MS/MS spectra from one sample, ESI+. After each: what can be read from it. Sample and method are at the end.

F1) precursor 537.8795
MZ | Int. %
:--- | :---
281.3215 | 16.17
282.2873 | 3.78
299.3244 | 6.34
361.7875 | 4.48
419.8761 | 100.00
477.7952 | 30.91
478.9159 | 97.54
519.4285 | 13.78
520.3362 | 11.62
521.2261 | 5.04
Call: Likely inorganic or metal-containing ion. This scan alone may not settle the call. Estimated probability 0.78. Retention time: 24.1 min.

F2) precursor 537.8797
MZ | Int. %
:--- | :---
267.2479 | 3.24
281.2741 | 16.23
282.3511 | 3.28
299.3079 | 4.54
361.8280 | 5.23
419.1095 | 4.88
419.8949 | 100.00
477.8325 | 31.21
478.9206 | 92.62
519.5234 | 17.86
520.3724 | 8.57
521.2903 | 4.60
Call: Likely inorganic or metal-containing ion. Estimated probability 0.65. Retention time: 24.0 min.

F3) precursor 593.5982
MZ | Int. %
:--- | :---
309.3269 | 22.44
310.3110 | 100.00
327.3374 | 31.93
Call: [M+H]+ of C38H76N2O2; probably CCCCCCCCCCCCCCCCCC(=O)NCCNC(=O)CCCCCCCCCCCCCCCCC or a near isomer. Estimated probability 0.75. Retention time: 24.1 min.
Possible structures for C38H76N2O2 [M+H]+ (probability): 0.75 CCCCCCCCCCCCCCCCCC(=O)NCCNC(=O)CCCCCCCCCCCCCCCCC; 0.25 not listed
Peaks: m/z 309.3269 C20H41N2+; m/z 310.3110 C20H40NO+; m/z 327.3374 C20H43N2O+

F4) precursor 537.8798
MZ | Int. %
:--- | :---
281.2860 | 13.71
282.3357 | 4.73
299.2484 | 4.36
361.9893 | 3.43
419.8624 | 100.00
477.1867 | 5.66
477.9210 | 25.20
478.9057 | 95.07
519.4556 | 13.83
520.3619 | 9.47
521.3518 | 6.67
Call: Likely inorganic or metal-containing ion. Estimated probability 0.80. Retention time: 23.6 min.

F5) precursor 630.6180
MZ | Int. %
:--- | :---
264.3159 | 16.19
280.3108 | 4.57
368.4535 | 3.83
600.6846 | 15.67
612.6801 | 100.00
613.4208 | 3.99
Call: Ion formula C42H80NO2+; adduct and structure open. This scan alone may not settle the call. Some main peaks are unassigned, so the spectrum may be mixed. Retention time: 24.6 min.

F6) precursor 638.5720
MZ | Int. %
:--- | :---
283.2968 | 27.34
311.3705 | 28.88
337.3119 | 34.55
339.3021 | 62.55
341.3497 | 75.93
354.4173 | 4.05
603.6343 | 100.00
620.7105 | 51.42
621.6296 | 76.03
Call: Best ion formula, uncertain: C39H76NO5+. Some main peaks are unassigned, so the spectrum may be mixed. Retention time: 23.5 min.

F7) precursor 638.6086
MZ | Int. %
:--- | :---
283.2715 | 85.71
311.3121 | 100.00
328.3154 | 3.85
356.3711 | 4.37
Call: Best ion formula, uncertain: C40H80NO4+. This scan alone may not settle the call. Some main peaks are unassigned, so the spectrum may be mixed. Retention time: 23.8 min.

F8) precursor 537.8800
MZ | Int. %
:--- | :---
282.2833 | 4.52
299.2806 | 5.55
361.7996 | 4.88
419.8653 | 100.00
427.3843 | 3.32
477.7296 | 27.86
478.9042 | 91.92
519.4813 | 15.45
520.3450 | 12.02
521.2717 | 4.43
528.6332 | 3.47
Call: Likely inorganic or metal-containing ion. This scan alone may not settle the call. Estimated probability 0.78. Retention time: 24.3 min.

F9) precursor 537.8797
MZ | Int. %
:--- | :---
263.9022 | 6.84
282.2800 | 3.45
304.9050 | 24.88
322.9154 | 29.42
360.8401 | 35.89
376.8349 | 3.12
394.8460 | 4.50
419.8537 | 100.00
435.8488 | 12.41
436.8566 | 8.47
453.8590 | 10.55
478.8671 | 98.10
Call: Likely inorganic or metal-containing ion. Estimated probability 0.80. Retention time: 24.0 min.

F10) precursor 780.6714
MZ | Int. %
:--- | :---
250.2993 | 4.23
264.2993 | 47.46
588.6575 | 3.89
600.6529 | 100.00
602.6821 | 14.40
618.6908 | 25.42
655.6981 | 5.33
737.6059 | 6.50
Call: Ion formula C47H90NO7+; adduct and structure open. This scan alone may not settle the call. Retention time: 24.0 min.

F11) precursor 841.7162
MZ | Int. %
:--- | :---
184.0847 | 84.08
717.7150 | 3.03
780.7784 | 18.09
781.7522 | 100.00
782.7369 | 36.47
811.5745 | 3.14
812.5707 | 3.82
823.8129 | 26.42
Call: Ion formula C49H98N2O6P+; adduct and structure open. This scan alone may not settle the call. Retention time: 24.3 min.

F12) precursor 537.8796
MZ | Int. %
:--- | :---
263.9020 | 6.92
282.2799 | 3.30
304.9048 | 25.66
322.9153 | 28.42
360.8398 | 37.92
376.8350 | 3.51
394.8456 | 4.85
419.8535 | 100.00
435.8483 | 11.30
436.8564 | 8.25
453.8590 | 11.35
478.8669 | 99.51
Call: Likely inorganic or metal-containing ion. Estimated probability 0.80. Retention time: 23.8 min.

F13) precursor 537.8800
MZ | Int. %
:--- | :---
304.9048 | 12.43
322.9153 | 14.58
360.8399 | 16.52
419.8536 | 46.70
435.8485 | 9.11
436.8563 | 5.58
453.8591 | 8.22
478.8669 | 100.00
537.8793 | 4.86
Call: Likely inorganic or metal-containing ion. Estimated probability 0.80. Retention time: 24.3 min.

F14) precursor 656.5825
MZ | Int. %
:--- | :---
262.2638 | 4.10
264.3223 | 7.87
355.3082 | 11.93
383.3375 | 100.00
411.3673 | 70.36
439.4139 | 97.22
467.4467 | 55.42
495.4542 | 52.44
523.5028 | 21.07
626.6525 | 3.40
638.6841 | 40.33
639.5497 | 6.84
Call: Ion formula C39H78NO6+; adduct and structure open. Retention time: 24.5 min.

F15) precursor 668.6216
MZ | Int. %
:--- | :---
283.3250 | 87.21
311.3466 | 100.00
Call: Ion formula C41H82NO5+; adduct and structure open. This scan alone may not settle the call. Retention time: 23.7 min.

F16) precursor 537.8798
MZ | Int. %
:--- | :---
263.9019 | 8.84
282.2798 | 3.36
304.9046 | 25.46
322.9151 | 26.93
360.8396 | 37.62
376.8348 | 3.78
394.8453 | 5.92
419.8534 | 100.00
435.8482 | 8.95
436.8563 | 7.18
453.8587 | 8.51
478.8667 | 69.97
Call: Likely inorganic or metal-containing ion. Estimated probability 0.80. Retention time: 23.6 min.

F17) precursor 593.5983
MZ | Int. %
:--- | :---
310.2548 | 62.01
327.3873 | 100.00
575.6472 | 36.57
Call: Best ion formula, uncertain: C38H77N2O2+. This scan alone may not settle the call. Retention time: 23.9 min.

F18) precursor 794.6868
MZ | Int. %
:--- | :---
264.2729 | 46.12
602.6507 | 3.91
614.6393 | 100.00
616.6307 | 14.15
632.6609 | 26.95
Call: Likely the lipid HexCer 42:1;O2 (C48H93NO8, [M+H-H2O]+). This scan alone may not settle the call. Estimated probability 0.86. Retention time: 24.4 min.

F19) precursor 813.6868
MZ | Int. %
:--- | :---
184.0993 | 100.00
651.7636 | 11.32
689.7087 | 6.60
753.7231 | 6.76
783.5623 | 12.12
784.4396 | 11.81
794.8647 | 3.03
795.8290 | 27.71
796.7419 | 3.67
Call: [M+H]+ of SM 42:2;O2, C47H93N2O6P. This scan alone may not settle the call. Estimated probability 0.91. Retention time: 23.8 min.
Peaks: m/z 184.0993 C12H12N2+•

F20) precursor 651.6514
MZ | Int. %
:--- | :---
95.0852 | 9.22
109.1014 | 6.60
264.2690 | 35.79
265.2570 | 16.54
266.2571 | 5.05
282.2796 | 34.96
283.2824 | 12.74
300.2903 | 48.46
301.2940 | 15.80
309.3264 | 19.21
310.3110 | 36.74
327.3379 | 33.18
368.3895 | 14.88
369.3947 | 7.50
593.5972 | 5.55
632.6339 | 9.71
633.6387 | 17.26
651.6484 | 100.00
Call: Likely inorganic or metal-containing ion. This scan alone may not settle the call. Estimated probability 0.78. Retention time: 24.0 min.

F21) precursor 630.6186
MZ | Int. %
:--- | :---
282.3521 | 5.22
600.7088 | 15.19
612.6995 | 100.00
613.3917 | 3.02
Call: Ion formula C42H80NO2+; adduct and structure open. This scan alone may not settle the call. Some main peaks are unassigned, so the spectrum may be mixed. Retention time: 24.4 min.

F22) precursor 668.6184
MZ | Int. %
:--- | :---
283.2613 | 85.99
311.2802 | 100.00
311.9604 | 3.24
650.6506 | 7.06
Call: Best ion formula, uncertain: C41H82NO5+. This scan alone may not settle the call. Retention time: 23.8 min.

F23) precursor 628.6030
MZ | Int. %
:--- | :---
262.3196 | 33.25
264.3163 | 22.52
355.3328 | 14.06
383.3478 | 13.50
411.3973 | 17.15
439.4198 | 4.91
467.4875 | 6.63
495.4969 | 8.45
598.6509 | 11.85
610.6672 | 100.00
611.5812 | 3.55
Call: Ion formula C42H78NO2+; adduct and structure open. This scan alone may not settle the call. Some main peaks are unassigned, so the spectrum may be mixed. Retention time: 23.7 min.

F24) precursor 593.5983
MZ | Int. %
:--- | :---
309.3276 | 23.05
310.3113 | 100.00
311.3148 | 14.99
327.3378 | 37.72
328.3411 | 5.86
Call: [M+H]+ of C38H76N2O2; probably CCCCCCCCCCCCCCCCCC(=O)NCCNC(=O)CCCCCCCCCCCCCCCCC or a near isomer. Class: Fatty Acyls. Estimated probability 0.75. Retention time: 23.9 min.
Possible structures for C38H76N2O2 [M+H]+ (probability): 0.75 CCCCCCCCCCCCCCCCCC(=O)NCCNC(=O)CCCCCCCCCCCCCCCCC; 0.25 not listed
Peaks: m/z 309.3276 C20H41N2+; m/z 310.3113 C20H40NO+; m/z 327.3378 C20H43N2O+

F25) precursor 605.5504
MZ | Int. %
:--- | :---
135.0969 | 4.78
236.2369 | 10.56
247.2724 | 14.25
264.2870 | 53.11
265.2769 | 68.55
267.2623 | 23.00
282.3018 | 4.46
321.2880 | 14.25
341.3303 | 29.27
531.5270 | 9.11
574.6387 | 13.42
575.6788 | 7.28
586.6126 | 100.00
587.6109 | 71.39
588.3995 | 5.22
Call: Best ion formula, uncertain: C39H73O4+. Retention time: 24.3 min.

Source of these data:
Species: Homo sapiens
Mass spectrometer: LTQ Velos ETD
Material: blood plasma
Method: LC-MS/MS lipidomics, positive mode
Title: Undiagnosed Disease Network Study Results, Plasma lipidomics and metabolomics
